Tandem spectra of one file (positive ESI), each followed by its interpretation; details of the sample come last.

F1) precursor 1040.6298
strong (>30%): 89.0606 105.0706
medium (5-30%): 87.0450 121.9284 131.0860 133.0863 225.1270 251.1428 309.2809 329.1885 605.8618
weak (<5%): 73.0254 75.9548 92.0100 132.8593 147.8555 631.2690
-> Fragments with one fitting formula: 105.0706 C8H9+, 89.0606 C4H9O2+, 87.0450 C4H7O2+. No formula scored well. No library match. Retention time: 930 s.

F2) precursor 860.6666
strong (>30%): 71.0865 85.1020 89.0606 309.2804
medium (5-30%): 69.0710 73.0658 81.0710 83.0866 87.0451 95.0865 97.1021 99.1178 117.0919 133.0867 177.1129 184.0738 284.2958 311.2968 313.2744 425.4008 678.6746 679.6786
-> Fragments with one fitting formula: 89.0606 C4H9O2+, 85.1020 C6H13+, 71.0865 C5H11+. No formula scored well. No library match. Retention time: 931 s.

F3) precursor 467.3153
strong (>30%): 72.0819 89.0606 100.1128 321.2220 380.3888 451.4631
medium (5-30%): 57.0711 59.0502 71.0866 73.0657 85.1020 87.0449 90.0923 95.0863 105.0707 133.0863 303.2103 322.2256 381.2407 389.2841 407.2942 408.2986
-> Losses from the precursor: C2H4O2 to 407.2942. Fragments with one fitting formula: 100.1128 C6H14N+, 89.0606 C4H9O2+, 72.0819 C4H10N+. No formula scored well. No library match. Retention time: 931 s.

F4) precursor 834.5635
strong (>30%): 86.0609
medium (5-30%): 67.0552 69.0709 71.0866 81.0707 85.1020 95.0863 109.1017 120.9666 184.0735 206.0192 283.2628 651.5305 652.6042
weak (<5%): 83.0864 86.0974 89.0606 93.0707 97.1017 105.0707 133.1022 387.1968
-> Fragments with one fitting formula: 95.0863 C7H11+, 86.0609 C4H8NO+, 71.0866 C5H11+. No formula scored well. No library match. Retention time: 935 s.

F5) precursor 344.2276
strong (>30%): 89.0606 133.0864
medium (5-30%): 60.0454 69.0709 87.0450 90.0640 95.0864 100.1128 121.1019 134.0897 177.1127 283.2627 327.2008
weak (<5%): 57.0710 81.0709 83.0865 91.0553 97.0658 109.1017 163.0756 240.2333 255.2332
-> [M+NH4]+ of C14H30O8; best candidate, uncertain: heptaethylene glycol, OCCOCCOCCOCCOCCOCCOCCO. Retention time: 936 s.
Chance of each structure for C14H30O8 [M+NH4]+: 0.55 heptaethylene glycol, OCCOCCOCCOCCOCCOCCOCCO; 0.45 other

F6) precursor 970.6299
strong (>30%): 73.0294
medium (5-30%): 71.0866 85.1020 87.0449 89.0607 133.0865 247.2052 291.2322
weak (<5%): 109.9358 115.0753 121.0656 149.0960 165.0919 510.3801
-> Fragments with one fitting formula: 89.0607 C4H9O2+, 73.0294 C3H5O2+, 71.0866 C5H11+. No formula scored well. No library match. Retention time: 937 s.

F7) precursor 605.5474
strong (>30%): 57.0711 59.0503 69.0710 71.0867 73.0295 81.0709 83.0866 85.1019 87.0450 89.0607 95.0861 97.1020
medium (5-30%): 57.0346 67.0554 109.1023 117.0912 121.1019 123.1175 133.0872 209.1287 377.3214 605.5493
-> Fragments with one fitting formula: 95.0861 C7H11+, 87.0450 C4H7O2+, 73.0295 C3H5O2+. No formula scored well. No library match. Retention time: 937 s.

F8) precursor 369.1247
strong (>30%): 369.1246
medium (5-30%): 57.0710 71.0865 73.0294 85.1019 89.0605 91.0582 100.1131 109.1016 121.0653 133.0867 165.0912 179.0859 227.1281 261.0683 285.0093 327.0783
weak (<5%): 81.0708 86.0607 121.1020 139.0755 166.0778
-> Losses from the precursor: C3H6 to 327.0783. Fragments with one fitting formula: 121.0653 C8H9O+, 89.0605 C4H9O2+, 71.0865 C5H11+. No formula scored well. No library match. Retention time: 941 s.

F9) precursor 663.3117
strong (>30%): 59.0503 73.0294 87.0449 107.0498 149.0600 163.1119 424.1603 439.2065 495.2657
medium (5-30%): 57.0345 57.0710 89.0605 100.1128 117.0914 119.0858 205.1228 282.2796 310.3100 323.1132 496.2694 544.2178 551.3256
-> Fragments with one fitting formula: 107.0498 C7H7O+, 87.0449 C4H7O2+, 73.0294 C3H5O2+. No formula scored well. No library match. Retention time: 945 s.

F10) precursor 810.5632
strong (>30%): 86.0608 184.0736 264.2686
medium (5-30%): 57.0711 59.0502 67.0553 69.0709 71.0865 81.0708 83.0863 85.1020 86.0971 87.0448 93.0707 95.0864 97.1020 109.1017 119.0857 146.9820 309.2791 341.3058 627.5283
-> Best ion formula, uncertain: C45H81NO9P+. Another ion of the same compound would help confirm this. Retention time: 945 s.

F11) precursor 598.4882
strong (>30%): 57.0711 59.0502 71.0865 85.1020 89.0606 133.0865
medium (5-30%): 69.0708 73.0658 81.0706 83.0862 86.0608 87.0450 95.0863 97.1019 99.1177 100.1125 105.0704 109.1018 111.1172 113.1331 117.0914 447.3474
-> Tentatively CCCCCCCCCCCCCCCOCCOCCOCCOCCOCCOCCOCCOCCO or a related isomer (C31H64O9, [M+NH4]+). Retention time: 946 s.
Chance of each structure for C31H64O9 [M+NH4]+: 0.20 CCCCCCCCCCCCOCC(C)OCC(C)OCC(C)OCCOCCOCCOCCOCCO; 0.12 CCCCCCCCCCCCCCCOCCOCCOCCOCCOCCOCCOCCOCCO; 0.06 CCCCCCCCCCCCCOCC(C)OCC(C)OCCOCCOCCOCCOCCOCCO; 0.62 other

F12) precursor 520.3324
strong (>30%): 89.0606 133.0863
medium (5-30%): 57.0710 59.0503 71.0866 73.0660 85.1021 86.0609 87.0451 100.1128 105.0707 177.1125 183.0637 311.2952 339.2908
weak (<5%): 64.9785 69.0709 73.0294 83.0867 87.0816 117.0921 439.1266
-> Best ion formula, uncertain: C22H50NO12+. Retention time: 947 s.

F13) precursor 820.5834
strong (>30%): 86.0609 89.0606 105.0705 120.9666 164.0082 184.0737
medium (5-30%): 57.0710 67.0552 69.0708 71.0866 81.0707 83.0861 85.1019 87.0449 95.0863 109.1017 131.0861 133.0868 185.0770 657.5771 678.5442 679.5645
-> Losses from the precursor: C2H8NO4P to 679.5645. Best ion formula, uncertain: C47H83NO8P+. Likely class: Glycerophospholipids. Retention time: 947 s.

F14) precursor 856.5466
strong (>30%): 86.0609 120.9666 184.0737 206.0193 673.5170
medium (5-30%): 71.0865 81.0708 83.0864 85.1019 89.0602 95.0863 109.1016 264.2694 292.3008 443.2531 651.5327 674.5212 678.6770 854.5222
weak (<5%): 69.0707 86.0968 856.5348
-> Best ion formula, uncertain: C47H80NNaO9P+. Retention time: 948 s.
Chance of each structure for C47H80NO9P [M+Na]+: 0.16 CCC=CCC=CCC=CCC=CCC=CCC=CCCC(=O)OC(COC(=O)CCCCCCCCCCCCCCCCC)COP(=O)(O)OCC(N)C(C)=O; 0.84 other

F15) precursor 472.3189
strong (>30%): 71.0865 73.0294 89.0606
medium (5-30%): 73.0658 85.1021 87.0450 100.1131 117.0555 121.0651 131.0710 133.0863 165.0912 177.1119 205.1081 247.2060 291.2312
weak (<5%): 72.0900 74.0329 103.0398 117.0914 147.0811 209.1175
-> Fragments with one fitting formula: 89.0606 C4H9O2+, 73.0294 C3H5O2+, 71.0865 C5H11+. Ranked ion formulas (unconfirmed): C25H47NO5P+, score 0.22. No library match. Retention time: 951 s.

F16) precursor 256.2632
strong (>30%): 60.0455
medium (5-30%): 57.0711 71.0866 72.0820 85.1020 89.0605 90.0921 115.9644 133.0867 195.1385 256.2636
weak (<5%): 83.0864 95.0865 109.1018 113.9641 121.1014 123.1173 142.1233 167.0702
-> Likely formula C16H33NO ([M+H]+, ion C16H34NO+). Retention time: 952 s.
Chance of each structure for C16H33NO [M+H]+: 0.16 N-tetradecylacetamide, CCCCCCCCCCCCCCNC(C)=O; 0.04 N-tetradecan-2-ylacetamide, CCCCCCCCCCCCC(C)NC(C)=O; 0.80 other

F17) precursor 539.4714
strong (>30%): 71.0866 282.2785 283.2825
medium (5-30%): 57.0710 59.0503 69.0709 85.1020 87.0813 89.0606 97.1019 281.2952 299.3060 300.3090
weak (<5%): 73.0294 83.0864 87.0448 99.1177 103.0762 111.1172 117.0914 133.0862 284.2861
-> Fragments with one fitting formula: 89.0606 C4H9O2+, 85.1020 C6H13+, 71.0866 C5H11+. No formula scored well. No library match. Retention time: 955 s.

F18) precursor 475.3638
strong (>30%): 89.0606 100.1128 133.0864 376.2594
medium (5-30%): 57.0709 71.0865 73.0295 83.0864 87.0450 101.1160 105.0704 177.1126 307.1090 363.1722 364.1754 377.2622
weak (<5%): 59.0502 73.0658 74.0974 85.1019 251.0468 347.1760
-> Fragments with one fitting formula: 133.0864 C6H13O3+, 100.1128 C6H14N+, 89.0606 C4H9O2+. No formula scored well. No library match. Retention time: 957 s.

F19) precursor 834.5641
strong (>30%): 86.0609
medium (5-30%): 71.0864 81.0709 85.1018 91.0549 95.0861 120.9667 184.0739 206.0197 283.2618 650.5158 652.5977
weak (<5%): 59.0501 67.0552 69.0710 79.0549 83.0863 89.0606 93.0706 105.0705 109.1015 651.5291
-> Fragments with one fitting formula: 95.0861 C7H11+, 86.0609 C4H8NO+, 81.0709 C6H9+. No formula scored well. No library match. Retention time: 958 s.

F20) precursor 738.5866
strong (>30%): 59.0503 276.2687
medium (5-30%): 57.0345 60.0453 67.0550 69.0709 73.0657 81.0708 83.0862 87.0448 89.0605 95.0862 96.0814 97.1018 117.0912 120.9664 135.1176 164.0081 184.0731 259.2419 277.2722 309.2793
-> Probably HexCer 37:3;O2, C43H79NO8, as [M+H]+. Retention time: 958 s.

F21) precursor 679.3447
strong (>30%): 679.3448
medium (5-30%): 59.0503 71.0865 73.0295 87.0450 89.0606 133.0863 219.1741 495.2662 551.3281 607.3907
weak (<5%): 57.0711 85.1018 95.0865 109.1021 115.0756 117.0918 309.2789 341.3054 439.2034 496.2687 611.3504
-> Likely formula C37H52O10 ([M+Na]+, ion C37H52NaO10+). Another ion of the same compound would help confirm this. Retention time: 961 s.

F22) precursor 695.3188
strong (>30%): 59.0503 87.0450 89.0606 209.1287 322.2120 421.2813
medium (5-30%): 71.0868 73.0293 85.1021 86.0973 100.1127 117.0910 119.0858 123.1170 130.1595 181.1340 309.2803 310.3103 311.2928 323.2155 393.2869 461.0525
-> Fragments with one fitting formula: 89.0606 C4H9O2+, 87.0450 C4H7O2+, 73.0293 C3H5O2+. No formula scored well. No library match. Retention time: 961 s.

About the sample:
MS platform: Q Exactive
Study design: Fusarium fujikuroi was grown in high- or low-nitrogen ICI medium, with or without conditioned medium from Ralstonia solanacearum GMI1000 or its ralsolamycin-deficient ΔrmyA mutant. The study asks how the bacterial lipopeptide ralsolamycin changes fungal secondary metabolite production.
Run type: blank
Project: Fusarium
Tags: Co-Culture 10% ICI 100% ICI
